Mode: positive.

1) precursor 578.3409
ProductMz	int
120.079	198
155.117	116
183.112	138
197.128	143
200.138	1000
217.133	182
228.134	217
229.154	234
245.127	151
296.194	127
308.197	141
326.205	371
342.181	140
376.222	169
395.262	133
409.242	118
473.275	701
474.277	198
Low-mass fragments fit 155.117 C8H15N2O+, 120.079 C8H10N+. Often a marker: 120.079 (phenylalanine immonium); isomers are possible. RT = 5.5 min

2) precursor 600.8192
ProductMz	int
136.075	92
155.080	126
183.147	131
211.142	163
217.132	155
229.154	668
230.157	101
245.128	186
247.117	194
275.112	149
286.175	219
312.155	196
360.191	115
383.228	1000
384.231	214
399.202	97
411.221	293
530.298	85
Low-mass fragments fit 155.080 C7H11N2O2+, 136.075 C8H10NO+. RT = 6.1 min

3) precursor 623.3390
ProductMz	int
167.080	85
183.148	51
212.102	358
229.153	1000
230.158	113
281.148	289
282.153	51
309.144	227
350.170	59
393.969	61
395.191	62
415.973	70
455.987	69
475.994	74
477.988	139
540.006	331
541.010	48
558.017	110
Best ion formula, uncertain: C29H47N6O9+. RT = 5.9 min

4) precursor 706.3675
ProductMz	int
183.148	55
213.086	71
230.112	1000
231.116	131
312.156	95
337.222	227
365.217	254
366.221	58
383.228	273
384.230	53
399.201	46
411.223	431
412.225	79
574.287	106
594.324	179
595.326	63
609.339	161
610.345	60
Tentative formulas, best first: C37H53N3NaO9+ 0.13. RT = 5.9 min

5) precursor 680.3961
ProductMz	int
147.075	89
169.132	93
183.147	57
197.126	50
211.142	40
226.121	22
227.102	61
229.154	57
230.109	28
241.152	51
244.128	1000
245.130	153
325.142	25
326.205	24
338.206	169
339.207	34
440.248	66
Ion C32H54N7O9+, likely [M+H]+ of C32H53N7O9; structure open. RT = 5.7 min

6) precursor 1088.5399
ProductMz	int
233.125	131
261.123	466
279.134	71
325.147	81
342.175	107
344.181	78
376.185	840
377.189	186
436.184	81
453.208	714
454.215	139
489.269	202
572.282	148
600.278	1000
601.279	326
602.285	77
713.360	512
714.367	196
Best ion formula, uncertain: C53H74N11O14+. RT = 5.8 min

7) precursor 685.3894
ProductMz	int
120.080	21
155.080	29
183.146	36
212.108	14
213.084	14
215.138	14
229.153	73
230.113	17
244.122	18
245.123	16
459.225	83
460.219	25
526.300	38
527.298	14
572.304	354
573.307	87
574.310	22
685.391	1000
Low-mass fragments fit 155.080 C7H11N2O2+, 120.080 C8H10N+. RT = 6.1 min

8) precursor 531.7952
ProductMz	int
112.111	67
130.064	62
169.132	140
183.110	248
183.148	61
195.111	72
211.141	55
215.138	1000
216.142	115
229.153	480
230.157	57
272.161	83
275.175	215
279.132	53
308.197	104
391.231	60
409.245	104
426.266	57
Low-mass fragments fit 169.132 C9H17N2O+, 130.064 C9H8N+, 112.111 C7H14N+. RT = 5.6 min

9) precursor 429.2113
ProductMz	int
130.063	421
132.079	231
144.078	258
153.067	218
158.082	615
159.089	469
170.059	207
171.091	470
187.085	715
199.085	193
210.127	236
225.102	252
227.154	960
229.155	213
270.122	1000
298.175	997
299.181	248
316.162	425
Reads as calcium adduct ion (CaC18H35N3O6+). RT = 6.1 min

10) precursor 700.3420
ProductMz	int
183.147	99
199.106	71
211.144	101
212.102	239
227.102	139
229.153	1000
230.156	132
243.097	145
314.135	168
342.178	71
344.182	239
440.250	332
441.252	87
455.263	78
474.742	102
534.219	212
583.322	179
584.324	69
Not annotated. RT = 5.5 min

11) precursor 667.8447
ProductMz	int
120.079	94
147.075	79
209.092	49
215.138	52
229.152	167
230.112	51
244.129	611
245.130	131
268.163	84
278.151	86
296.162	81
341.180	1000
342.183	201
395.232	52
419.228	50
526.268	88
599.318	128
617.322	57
Low-mass fragments fit 147.075 C5H11N2O3+, 120.079 C8H10N+. RT = 5.9 min

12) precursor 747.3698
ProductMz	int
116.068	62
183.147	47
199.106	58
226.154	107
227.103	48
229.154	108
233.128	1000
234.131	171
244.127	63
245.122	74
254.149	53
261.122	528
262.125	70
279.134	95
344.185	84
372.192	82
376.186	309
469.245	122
Ion C39H51N6O9+, likely [M+H]+ of C39H50N6O9; structure open. RT = 6.2 min

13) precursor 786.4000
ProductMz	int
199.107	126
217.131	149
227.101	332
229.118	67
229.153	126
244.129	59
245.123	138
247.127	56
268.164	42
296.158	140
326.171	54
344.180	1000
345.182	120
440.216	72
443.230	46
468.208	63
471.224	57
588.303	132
Ion C38H56N7O11+, likely [M+H]+ of C38H55N7O11; structure open. RT = 6.0 min

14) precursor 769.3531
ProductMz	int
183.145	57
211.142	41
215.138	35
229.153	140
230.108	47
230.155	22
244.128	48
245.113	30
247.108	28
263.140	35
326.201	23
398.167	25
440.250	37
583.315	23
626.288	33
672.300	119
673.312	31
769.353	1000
Unassigned. RT = 6.0 min

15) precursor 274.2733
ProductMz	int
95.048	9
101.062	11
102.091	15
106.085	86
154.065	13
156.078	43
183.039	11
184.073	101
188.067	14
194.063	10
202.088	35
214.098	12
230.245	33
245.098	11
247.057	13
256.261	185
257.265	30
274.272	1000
Mass differences fit H2O to 256.261. Low-mass fragments fit 102.091 C5H12NO+. RT = 6.2 min

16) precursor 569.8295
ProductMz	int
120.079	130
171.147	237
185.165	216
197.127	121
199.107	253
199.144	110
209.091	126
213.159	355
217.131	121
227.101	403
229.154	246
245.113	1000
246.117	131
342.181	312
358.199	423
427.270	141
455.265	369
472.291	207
Low-mass fragments fit 120.079 C8H10N+. RT = 5.2 min

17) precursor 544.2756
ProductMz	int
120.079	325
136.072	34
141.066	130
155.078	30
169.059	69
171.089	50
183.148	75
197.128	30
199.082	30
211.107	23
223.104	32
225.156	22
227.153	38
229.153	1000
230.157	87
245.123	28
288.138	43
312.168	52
Ion C27H38N5O7+, likely [M+H]+ of C27H37N5O7; structure open. RT = 6.0 min

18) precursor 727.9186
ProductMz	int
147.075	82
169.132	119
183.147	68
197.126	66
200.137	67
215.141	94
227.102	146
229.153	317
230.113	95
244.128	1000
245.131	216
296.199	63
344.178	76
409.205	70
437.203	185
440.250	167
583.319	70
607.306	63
Low-mass fragments fit 169.132 C9H17N2O+, 147.075 C5H11N2O3+. RT = 6.0 min

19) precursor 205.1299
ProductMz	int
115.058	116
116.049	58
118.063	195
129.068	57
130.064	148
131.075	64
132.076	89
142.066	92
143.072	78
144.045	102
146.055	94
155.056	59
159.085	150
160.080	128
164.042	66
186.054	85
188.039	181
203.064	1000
Best ion formula, uncertain: C10H18N2NaO+. Another ion of the same compound would help confirm this. Some main peaks are unassigned, so the spectrum may be mixed. RT = 6.1 min

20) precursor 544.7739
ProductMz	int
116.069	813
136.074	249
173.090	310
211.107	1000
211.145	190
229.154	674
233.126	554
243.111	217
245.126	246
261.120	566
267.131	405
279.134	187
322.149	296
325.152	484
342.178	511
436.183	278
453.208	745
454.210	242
Low-mass fragments fit 173.090 C7H13N2O3+, 116.069 C5H10NO2+. RT = 5.8 min

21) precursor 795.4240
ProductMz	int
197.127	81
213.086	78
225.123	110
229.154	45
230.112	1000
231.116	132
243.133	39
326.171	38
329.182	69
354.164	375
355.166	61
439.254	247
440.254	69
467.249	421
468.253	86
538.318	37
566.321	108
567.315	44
Ion C36H59N8O12+, likely [M+H]+ of C36H58N8O12; structure open. RT = 5.8 min.
Structure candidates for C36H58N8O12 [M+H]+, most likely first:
- CCC(C)C(NC(=O)C(CCC(=O)O)NC(=O)C(CC(C)C)NC(=O)C1CCC(=O)N1)C(=O)NC(C(=O)N1CCCC1C(=O)NC(CC(N)=O)C(=O)O)C(C)C (in silico): 8%
- CCC(C)C(NC(=O)C1CCC(=O)N1)C(=O)NC(CCC(=O)O)C(=O)NC(C(=O)NC(C(=O)N1CCCC1C(=O)NC(CC(N)=O)C(=O)O)C(C)C)C(C)CC (in silico): 3%
- none of these: 89%

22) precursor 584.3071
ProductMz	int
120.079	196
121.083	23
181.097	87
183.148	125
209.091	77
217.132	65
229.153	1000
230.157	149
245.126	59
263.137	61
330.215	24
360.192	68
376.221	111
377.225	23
Ion C30H42N5O7+, likely [M+H]+ of C30H41N5O7; structure open. Class: Polypeptides. RT = 5.9 min

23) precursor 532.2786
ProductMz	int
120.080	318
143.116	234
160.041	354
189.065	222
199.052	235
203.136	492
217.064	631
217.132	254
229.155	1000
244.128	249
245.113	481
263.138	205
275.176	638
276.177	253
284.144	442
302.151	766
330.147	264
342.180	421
Low-mass fragments fit 143.116 C7H15N2O+, 120.080 C8H10N+. Often a marker: 120.080 (phenylalanine immonium); isomers are possible. RT = 5.9 min

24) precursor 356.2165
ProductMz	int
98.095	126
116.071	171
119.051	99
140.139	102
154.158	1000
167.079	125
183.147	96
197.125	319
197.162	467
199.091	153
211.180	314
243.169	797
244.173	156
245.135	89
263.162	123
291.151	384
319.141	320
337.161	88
Composition C17H30N3O5+; not identified further. A better scan would help confirm this. RT = 5.6 min

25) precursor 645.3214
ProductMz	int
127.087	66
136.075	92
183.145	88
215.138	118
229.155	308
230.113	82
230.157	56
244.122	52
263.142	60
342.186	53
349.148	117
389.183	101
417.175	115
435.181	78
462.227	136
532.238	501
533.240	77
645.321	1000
Low-mass fragments fit 136.075 C8H10NO+. Often a marker: 136.075 (tyrosine immonium); isomers are possible. RT = 6.0 min

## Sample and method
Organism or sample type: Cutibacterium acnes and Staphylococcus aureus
Mass spectrometer: maXis
Preparation in this study: Supernatant adsorbed on XAD16 resin (4 h shaking), eluted with methanol, freeze-dried, resuspended; UPLC C18 (Kinetex 50x2.1 mm), maXis Q-TOF, ESI positive.
Sample: treatment: coculture; medium: BHI liquid medium; strain: KPA171202 and JE2; method: C18 reversed phase, ESI positive, maXis Q-TOF; material: culture supernatant XAD16 extract; setting: anaerobic culture
Project: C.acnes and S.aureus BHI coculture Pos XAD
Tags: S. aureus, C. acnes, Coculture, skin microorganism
